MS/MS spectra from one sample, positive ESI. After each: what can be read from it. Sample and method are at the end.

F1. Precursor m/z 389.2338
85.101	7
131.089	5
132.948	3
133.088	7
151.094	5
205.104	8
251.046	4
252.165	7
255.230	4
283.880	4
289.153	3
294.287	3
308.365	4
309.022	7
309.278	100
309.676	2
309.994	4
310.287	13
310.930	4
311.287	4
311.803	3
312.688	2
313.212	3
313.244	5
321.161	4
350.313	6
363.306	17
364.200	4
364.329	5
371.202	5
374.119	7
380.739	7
Losses from the precursor: SO3 to 309.278. Small ions: 85.101 C6H13+. No confident formula. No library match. RT 7.5 min.

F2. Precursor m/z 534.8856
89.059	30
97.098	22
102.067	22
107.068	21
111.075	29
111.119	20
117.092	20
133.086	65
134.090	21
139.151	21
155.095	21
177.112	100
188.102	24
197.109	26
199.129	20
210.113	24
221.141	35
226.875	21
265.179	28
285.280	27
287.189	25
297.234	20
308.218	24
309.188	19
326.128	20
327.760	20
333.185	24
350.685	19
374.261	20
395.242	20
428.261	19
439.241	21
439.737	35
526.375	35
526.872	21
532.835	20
Small ions: 117.092 C6H13O2+, 89.059 C4H9O2+. Possible markers: 89.059 (polyethylene glycol unit). No confident formula. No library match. RT 7.4 min.

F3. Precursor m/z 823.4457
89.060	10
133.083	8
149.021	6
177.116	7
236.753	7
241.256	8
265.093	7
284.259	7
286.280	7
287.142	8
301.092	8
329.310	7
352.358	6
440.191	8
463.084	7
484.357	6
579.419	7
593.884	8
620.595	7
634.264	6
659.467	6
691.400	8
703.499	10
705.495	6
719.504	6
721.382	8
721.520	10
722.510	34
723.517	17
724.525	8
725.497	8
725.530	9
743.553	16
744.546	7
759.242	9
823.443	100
Losses from the precursor: C5H8O4 to 691.400. Small ions: 89.060 C4H9O2+. Possible markers: 89.060 (polyethylene glycol unit). No confident formula. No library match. RT 7.3 min.

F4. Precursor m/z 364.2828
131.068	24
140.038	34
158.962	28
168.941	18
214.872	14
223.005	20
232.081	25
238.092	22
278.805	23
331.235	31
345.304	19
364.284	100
The ion is C20H39NNaO3+. Another ion of the same compound would help confirm this. Much of the strong signal is not assigned to this ion. RT 7.4 min.

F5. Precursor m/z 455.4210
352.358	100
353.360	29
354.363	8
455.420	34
Formula candidates: C27H55N2O3+, score 0.13. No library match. RT 7.3 min.

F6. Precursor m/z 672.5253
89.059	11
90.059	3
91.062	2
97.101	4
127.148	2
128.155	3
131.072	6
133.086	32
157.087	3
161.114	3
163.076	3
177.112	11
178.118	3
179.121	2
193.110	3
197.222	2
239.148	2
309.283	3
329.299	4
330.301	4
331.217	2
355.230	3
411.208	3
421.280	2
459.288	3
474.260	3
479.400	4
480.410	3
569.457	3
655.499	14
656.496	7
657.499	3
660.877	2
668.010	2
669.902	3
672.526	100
Tentative composition C34H74NO11+. RT 7.5 min.
Peak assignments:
- 89.059 C4H9O2+
- 97.101 C7H13+
- 127.148 C9H19+
- 133.086 C6H13O3+
- 163.076 C10H11O2+
- 177.112 C8H17O4+
- 239.148 C10H23O6+
- 330.301 C19H40NO3+
- 355.230 C16H35O8+
- 655.499 C34H71O11+ (NH3 lost)
- 656.496 C33H70NO11+ (CH4 lost)
- 672.526 C34H74NO11+ precursor

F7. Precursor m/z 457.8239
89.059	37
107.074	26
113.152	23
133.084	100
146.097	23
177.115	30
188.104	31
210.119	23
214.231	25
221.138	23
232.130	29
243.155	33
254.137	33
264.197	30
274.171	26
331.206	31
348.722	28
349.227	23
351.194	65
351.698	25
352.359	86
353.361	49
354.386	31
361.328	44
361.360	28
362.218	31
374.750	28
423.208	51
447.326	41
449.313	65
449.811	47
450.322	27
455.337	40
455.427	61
Small ions: 146.097 C10H12N+, 89.059 C4H9O2+. Possible markers: 89.059 (polyethylene glycol unit). No confident formula. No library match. RT 7.4 min.

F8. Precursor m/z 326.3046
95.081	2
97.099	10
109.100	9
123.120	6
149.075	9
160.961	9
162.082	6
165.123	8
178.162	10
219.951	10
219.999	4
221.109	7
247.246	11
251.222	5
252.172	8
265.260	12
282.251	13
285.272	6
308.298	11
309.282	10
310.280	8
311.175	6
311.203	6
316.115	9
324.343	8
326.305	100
The ion is C20H40NO2+. RT 7.3 min.

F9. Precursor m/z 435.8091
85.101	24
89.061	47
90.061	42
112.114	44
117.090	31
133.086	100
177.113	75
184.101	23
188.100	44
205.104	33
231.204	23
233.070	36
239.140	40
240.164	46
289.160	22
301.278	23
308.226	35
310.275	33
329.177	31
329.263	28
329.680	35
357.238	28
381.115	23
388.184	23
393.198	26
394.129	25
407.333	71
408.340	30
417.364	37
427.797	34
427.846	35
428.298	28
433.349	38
Small ions: 89.061 C4H9O2+, 85.101 C6H13+. Possible markers: 89.061 (polyethylene glycol unit). No confident formula. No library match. RT 7.5 min.

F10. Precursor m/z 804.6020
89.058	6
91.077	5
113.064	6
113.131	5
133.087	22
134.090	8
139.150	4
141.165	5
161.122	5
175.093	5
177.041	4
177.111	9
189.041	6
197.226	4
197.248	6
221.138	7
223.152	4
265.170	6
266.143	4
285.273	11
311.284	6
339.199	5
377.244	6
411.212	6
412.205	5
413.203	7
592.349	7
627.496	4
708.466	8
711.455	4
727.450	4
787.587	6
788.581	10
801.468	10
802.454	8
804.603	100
Small ions: 141.165 C10H21+, 113.131 C8H17+. No confident formula. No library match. RT 7.5 min.

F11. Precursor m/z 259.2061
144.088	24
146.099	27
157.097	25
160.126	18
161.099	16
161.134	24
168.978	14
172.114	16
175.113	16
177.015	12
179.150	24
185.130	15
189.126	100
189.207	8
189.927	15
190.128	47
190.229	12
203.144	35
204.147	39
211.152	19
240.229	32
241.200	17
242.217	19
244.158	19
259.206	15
Tentative composition C18H27O+. Much of the strong signal is not assigned to this ion. RT 7.4 min.

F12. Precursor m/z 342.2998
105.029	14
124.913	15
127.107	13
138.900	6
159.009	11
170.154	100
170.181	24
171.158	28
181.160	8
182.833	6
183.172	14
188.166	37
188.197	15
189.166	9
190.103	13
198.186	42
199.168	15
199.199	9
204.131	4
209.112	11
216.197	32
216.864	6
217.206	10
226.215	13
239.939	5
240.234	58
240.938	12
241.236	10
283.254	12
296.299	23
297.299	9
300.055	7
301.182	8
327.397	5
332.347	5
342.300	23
The ion is C20H40NO3+. RT 7.4 min.

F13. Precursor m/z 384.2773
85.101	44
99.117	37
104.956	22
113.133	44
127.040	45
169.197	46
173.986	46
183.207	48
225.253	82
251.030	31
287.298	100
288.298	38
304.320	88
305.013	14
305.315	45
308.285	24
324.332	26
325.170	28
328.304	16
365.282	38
Losses from the precursor: SO3 to 304.320. Small ions: 113.133 C8H17+, 99.117 C7H15+, 85.101 C6H13+. No confident formula. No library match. RT 7.5 min.

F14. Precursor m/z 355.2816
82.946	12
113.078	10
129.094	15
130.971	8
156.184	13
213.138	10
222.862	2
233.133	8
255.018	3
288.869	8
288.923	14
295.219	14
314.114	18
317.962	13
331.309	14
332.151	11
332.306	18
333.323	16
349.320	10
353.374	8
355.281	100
Tentative composition C21H39O4+. A better scan would help confirm this. Much of the strong signal is not assigned to this ion. RT 7.3 min.

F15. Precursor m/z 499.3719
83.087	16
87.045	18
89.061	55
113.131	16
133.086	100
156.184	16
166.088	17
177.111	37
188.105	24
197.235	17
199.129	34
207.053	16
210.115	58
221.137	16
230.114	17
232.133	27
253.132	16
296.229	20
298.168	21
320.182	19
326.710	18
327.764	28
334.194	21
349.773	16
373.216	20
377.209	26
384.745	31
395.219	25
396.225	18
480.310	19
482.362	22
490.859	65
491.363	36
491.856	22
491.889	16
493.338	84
Tentative composition C30H52NaO4+. Another ion of the same compound would help confirm this. Much of the strong signal is not assigned to this ion. RT 7.4 min.

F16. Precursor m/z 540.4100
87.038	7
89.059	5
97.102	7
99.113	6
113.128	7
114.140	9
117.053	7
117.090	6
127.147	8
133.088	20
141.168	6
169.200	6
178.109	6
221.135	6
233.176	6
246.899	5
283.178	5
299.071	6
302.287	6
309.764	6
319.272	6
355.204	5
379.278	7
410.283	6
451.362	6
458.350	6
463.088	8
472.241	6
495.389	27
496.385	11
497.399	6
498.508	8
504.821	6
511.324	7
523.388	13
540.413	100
Losses from the precursor: CH3NO to 495.389. Small ions: 127.147 C9H19+, 117.053 C5H9O3+, 97.102 C7H13+, 89.059 C4H9O2+. Possible markers: 89.059 (polyethylene glycol unit). No confident formula. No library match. RT 7.4 min.

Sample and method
Species named by the depositors: Homo sapiens
Acquired on: maXis
Material: personal beauty product
Method: UPLC-Q-TOF maXis positive mode
Project: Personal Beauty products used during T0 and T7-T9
